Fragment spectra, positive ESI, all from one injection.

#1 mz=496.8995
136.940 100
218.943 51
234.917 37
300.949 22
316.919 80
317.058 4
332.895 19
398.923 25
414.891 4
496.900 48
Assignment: Likely inorganic or metal-containing ion. (p = 0.80). Elutes at 29 s.

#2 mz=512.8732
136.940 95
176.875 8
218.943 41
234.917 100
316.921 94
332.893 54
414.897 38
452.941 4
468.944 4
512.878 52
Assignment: Likely inorganic or metal-containing ion. (p = 0.80). Elutes at 29 s.

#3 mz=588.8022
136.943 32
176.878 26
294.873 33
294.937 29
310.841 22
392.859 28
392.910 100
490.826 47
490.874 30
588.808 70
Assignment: Likely inorganic or metal-containing ion. This scan alone may not settle the call. (p = 0.77). Elutes at 29 s.

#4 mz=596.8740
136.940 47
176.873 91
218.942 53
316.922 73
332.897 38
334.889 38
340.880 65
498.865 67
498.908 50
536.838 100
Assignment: Likely inorganic or metal-containing ion. This scan alone may not settle the call. (p = 0.78). Elutes at 29 s.

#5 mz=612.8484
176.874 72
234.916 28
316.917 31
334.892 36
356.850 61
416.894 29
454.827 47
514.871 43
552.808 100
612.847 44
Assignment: Likely inorganic or metal-containing ion. This scan alone may not settle the call. (p = 0.78). Elutes at 30 s.

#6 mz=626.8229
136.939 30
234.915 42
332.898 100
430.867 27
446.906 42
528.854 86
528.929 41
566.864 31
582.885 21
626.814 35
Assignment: Likely inorganic or metal-containing ion. This scan alone may not settle the call. (p = 0.60). Elutes at 30 s.

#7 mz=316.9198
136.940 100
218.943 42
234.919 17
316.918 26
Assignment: Reads as salt cluster ion (C4H9O8PNaK2+). (p = 0.97). Elutes at 30 s.

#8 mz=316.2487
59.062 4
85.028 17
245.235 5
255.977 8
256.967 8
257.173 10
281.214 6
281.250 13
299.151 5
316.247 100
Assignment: Ion formula probably C17H34NO4+. Elutes at 33 s.

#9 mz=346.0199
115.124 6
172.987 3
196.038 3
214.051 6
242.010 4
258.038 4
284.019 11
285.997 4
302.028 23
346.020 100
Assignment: Likely metal adduct ion. (p = 0.65). Elutes at 33 s.

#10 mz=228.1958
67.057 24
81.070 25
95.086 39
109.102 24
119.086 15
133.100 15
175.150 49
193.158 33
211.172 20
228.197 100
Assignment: Composition C13H26NO2+; not identified further. Elutes at 35 s.

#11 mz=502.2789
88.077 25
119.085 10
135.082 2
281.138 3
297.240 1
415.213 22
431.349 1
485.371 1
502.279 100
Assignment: Fragments with one fitting formula: 135.082 C9H11O+, 88.077 C4H10NO+. Ranked ion formulas (unconfirmed): C28H40NO7+ 0.36. Elutes at 41 s.

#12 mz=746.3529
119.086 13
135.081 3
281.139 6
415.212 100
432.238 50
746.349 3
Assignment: Fragments with one fitting formula: 119.086 C9H11+. Ranked ion formulas (unconfirmed): C42H52NO11+ 0.14. Elutes at 42 s.

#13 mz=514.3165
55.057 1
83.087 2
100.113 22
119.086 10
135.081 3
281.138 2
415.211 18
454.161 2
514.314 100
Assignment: Fragments with one fitting formula: 119.086 C9H11+, 100.113 C6H14N+, 83.087 C6H11+. Ranked ion formulas (unconfirmed): C30H44NO6+ 0.48. Elutes at 47 s.

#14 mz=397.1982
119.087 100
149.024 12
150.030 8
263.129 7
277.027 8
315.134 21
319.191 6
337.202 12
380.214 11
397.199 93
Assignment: Ion formula probably C24H29O5+. (p = 0.58). Elutes at 53 s.
Chance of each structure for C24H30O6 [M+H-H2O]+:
  Dimethyldibenzylidene sorbitol, Cc1ccc(C2OC3COC(c4ccc(C)c(C)c4)OC3C(C(O)CO)O2)cc1C 0.18
  Cc1cc(C)cc(C2OC3COC(c4cc(C)cc(C)c4)OC3C(C(O)CO)O2)c1 0.03
  not listed 0.79
Annotated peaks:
  119.087: C9H11+
  149.024: C8H5O3+
  263.129: C15H19O4+
  397.199: C24H29O5+ (precursor)

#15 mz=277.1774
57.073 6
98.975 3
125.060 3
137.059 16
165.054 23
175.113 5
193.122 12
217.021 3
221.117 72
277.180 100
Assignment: Ion formula probably C17H25O3+. (p = 0.80). Elutes at 53 s.
Annotated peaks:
  125.060: C7H9O2+
  137.059: C8H9O2+
  165.054: C9H9O3+
  175.113: C12H15O+
  193.122: C12H17O2+ (C5H8O lost)
  221.117: C13H17O3+ (C4H8 lost)
  277.180: C17H25O3+ (precursor)

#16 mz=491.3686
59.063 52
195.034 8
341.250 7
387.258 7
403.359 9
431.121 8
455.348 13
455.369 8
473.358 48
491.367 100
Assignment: Ion formula probably C30H51O5+. This scan alone may not settle the call. Elutes at 58 s.

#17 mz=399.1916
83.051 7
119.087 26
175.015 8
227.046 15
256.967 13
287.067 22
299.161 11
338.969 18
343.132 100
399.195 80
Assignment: Mass differences fit C4H8 to 343.132. Fragments with one fitting formula: 119.087 C9H11+. Ranked ion formulas (unconfirmed): C22H27N2O5+ 0.33. Elutes at 59 s.

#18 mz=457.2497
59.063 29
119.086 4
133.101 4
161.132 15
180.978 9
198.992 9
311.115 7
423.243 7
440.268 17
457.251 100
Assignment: Fragments with one fitting formula: 133.101 C10H13+, 119.086 C9H11+. Elutes at 59 s.

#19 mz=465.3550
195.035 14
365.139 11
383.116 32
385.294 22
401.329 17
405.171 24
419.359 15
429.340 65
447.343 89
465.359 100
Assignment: Ion formula probably C28H49O5+. Elutes at 60 s.

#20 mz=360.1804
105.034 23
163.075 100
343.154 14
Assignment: Tentatively Di(propylene glycol) dibenzoate, CC(COCC(C)OC(=O)c1ccccc1)OC(=O)c1ccccc1 or a related isomer (C20H22O5, [M+NH4]+). (p = 0.58). Elutes at 61 s.
Chance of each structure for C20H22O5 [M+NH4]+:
  Di(propylene glycol) dibenzoate, CC(COCC(C)OC(=O)c1ccccc1)OC(=O)c1ccccc1 0.40
  3-(3-benzoyloxypropoxy)propyl benzoate, O=C(OCCCOCCCOC(=O)c1ccccc1)c1ccccc1 0.08
  2-(2-benzoyloxypropoxy)propyl benzoate, CC(COC(=O)c1ccccc1)OCC(C)OC(=O)c1ccccc1 0.04
  2-(1-benzoyloxypropan-2-yloxy)propyl benzoate, CC(COC(=O)c1ccccc1)OC(C)COC(=O)c1ccccc1 0.03
  not listed 0.45
Annotated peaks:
  105.034: C7H5O+
  163.075: C10H11O2+
  343.154: C20H23O5+ (NH3 lost)

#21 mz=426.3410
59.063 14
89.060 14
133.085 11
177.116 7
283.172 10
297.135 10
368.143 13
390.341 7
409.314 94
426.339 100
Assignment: Likely formula C21H44O7 ([M+NH4]+, ion C21H48NO7+). Likely class: Organooxygen compounds. (p = 0.79). Elutes at 62 s.
Chance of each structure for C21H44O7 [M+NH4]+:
  CCCCCCCCCOCCOCCOCCOCCOCCOCCO 0.52
  not listed 0.48
Annotated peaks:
  89.060: C4H9O2+
  133.085: C6H13O3+
  409.314: C21H45O7+ (NH3 lost)
  426.339: C21H48NO7+ (precursor)

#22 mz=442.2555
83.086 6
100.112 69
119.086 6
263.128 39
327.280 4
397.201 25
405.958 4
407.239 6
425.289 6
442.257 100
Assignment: Fragments with one fitting formula: 119.086 C9H11+, 100.112 C6H14N+, 83.086 C6H11+. Elutes at 62 s.

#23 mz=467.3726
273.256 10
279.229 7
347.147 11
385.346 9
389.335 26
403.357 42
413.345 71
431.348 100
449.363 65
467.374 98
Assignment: Ion formula probably C28H51O5+. This scan alone may not settle the call. (p = 0.84). Elutes at 63 s.
Chance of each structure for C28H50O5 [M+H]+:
  CC(C)C(C)CCC(C)C1CC(O)C2C3C(O)C(O)C4(O)CC(O)CCC4(C)C3CCC12C 0.11
  CC(CCC(C)C(C)(O)CO)C1CCC2C3CC(O)C4(O)CC(O)CCC4(C)C3CCC12C 0.04
  not listed 0.85
Annotated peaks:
  273.256: C20H33+
  385.346: C27H45O+ (CH6O4 lost)
  403.357: C27H47O2+ (CH2O2 + H2O lost)
  413.345: C28H45O2+ (3 H2O lost)
  449.363: C28H49O4+ (H2O lost)
  467.374: C28H51O5+ (precursor)

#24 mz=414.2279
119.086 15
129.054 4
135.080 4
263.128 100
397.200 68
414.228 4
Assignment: Likely formula C24H28O5 ([M+NH4]+, ion C24H32NO5+). (p = 0.84). Elutes at 64 s.
Annotated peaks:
  119.086: C9H11+
  135.080: C9H11O+
  263.128: C15H19O4+
  397.200: C24H29O5+ (NH3 lost)
  414.228: C24H32NO5+ (precursor)

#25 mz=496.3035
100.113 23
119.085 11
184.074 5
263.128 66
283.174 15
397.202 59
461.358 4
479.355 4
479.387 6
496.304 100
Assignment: Fragments with one fitting formula: 100.113 C6H14N+. Ranked ion formulas (unconfirmed): C23H47NO8P+ 0.41. Elutes at 65 s.

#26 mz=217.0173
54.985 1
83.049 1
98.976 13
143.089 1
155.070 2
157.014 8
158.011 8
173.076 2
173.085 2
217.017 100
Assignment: Reads as iron adduct ion (FeC10H11NO+). (p = 0.55). Elutes at 66 s.

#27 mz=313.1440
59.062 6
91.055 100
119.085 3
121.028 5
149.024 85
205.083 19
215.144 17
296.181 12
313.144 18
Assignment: [M+H]+ of C19H20O4; probably Benzyl butyl phthalate, CCCCOC(=O)c1ccccc1C(=O)OCc1ccccc1 or a near isomer. Likely class: Benzene and substituted derivatives. (p = 0.80). Elutes at 66 s.
Chance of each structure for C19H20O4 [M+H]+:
  Benzyl butyl phthalate, CCCCOC(=O)c1ccccc1C(=O)OCc1ccccc1 0.44
  not listed 0.56
Annotated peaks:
  91.055: C7H7+
  121.028: C7H5O2+
  149.024: C8H5O3+
  215.144: C15H19O+ (C4H2O3 lost)
  313.144: C19H21O4+ (precursor)

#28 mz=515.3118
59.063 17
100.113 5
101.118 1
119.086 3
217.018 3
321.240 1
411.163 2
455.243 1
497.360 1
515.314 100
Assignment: Fragments with one fitting formula: 119.086 C9H11+, 100.113 C6H14N+. Elutes at 67 s.

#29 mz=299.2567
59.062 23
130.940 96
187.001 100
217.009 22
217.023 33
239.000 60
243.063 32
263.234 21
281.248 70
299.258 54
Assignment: Ion formula probably C18H35O3+. Some main peaks are unassigned, so the spectrum may be mixed. Elutes at 69 s.

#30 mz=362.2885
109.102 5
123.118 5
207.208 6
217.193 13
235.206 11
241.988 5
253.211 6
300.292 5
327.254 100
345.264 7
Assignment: A weak lead: MG 16:1;O, C19H36O5, [M+NH4]+. (p = 0.78). Elutes at 69 s.
Annotated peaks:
  109.102: C8H13+
  123.118: C9H15+
  235.206: C16H27O+
  300.292: C18H38NO2+ (CH2O3 lost)
  327.254: C19H35O4+ (H2O + NH3 lost)
  345.264: C19H37O5+ (NH3 lost)

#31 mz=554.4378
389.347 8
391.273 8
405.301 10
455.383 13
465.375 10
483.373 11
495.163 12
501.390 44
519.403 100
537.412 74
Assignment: Ion formula probably C32H60NO6+. (p = 0.59). Elutes at 70 s.
Chance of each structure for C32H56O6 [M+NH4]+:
  2,3-bis(2-oxotetradecyl)but-2-enedioic acid, CCCCCCCCCCCCC(=O)CC(C(=O)O)=C(CC(=O)CCCCCCCCCCCC)C(=O)O 0.06
  CCCCCCC1CC(C2CCC(C(=O)O)C(O)C2)C(CCCCCC)CC1C1CCC(C(=O)O)C(O)C1 0.04
  not listed 0.90
Annotated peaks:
  465.375: C32H49O2+ (H11NO4 lost)
  519.403: C32H55O5+ (H2O + NH3 lost)
  537.412: C32H57O6+ (NH3 lost)

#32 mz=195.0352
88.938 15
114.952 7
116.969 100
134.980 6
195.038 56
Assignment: Likely inorganic or metal-containing ion. (p = 0.80). Elutes at 71 s.

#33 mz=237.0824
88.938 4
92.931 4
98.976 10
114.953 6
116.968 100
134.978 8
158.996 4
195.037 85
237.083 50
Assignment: Reads as calcium adduct ion (CaC8H21O3S+). (p = 0.93). Elutes at 71 s.

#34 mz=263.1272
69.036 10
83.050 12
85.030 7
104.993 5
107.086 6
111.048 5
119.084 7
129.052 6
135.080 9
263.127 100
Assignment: Ion formula probably C15H19O4+. This spectrum alone may not be enough to confirm it. Elutes at 72 s.

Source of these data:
Source: Homo sapiens
This injection: method: positive mode QTOF; material: fasted plasma; clinical group: bipolar disorder (type I)
Title: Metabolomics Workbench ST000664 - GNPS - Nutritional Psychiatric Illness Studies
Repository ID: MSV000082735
